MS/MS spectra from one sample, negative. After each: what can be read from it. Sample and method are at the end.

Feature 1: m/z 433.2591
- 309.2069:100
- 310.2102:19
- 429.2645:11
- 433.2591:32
Ion formula probably C25H37O6-.
Peak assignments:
m/z 433.2591 C25H37O6- (precursor)
m/z 309.2069 C18H29O4-

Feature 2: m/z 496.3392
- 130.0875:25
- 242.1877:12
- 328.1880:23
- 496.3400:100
Ion formula probably C26H46N3O6-. Likely class: Carboxylic acids and derivatives.
Peak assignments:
m/z 496.3400 C26H46N3O6- (precursor)
m/z 328.1880 C15H26N3O5-
m/z 242.1877 C12H24N3O2-
m/z 130.0875 C6H12NO2-

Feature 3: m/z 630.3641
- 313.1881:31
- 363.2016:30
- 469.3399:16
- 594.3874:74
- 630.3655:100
Ion formula probably C30H53ClN5O7-. This scan alone may not settle the call.
Peak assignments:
m/z 630.3655 C30H53ClN5O7- (precursor)
m/z 594.3874 C30H52N5O7- loss of HCl
m/z 469.3399 C24H45N4O5-
m/z 313.1881 C14H25N4O4-
